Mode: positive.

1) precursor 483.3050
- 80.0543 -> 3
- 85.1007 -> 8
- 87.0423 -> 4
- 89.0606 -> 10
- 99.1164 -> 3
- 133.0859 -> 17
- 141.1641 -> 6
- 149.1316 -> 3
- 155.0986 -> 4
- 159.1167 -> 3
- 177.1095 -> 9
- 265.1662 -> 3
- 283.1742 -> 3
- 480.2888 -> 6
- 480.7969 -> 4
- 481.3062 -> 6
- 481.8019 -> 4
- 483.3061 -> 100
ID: Small ions: 159.1167 C12H15+, 149.1316 C11H17+, 141.1641 C10H21+, 133.0859 C6H13O3+, 99.1164 C7H15+, 85.1007 C6H13+. Often a marker: 133.0859 (polyethylene glycol unit); isomers are possible. No confident formula. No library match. Retention 361 s.

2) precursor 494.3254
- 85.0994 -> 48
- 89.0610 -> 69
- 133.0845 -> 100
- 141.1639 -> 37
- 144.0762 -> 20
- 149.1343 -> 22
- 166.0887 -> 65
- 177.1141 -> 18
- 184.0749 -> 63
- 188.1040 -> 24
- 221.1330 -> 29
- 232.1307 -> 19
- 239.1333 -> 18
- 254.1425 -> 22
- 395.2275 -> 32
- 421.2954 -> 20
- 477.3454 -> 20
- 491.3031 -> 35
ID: Small ions: 144.0762 C5H10N3O2+, 141.1639 C10H21+. No confident formula. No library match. Retention 361 s.

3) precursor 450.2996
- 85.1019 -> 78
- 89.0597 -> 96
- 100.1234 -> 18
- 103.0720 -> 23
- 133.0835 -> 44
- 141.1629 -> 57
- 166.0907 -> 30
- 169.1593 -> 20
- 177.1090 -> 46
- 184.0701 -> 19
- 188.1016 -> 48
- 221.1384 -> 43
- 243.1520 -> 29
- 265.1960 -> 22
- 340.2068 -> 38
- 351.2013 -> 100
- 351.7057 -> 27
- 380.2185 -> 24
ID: Small ions: 141.1629 C10H21+, 89.0597 C4H9O2+. Often a marker: 89.0597 (polyethylene glycol unit); isomers are possible. No confident formula. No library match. Retention 361 s.

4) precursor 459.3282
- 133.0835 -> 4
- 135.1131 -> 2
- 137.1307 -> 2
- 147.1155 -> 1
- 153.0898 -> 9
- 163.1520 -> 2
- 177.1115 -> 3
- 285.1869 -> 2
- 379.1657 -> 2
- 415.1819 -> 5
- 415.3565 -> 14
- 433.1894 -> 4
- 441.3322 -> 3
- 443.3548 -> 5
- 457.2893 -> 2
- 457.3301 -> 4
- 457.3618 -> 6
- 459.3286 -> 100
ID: Best ion formula, uncertain: C23H48NaO7+. This ion alone may not settle the call. Retention 360 s.

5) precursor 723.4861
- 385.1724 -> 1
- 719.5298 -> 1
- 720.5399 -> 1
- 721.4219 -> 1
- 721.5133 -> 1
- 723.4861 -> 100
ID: The ion is C35H72NaO13+. This ion alone may not settle the call. Retention 362 s.

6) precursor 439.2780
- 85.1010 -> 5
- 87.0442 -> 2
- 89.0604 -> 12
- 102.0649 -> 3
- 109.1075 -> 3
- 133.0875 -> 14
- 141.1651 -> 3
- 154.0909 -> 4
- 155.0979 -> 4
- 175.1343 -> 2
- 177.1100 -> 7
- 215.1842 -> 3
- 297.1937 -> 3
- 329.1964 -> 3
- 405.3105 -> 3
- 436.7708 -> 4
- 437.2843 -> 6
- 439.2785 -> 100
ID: Small ions: 87.0442 C4H7O2+, 85.1010 C6H13+. No confident formula. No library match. Retention 362 s.

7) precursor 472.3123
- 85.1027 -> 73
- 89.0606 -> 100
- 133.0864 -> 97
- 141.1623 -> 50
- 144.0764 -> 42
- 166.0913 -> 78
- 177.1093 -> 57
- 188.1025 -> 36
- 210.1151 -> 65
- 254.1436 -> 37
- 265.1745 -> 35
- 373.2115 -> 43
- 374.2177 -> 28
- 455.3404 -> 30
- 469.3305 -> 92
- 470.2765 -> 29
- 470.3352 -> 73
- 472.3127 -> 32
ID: Small ions: 144.0764 C5H10N3O2+, 133.0864 C6H13O3+. Often a marker: 133.0864 (polyethylene glycol unit); isomers are possible. No confident formula. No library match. Retention 361 s.

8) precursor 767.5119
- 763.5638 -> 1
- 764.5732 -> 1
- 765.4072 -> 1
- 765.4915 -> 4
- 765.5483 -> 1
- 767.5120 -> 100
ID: Best ion formula, uncertain: C37H76NaO14+. This ion alone may not settle the call. Retention 362 s.
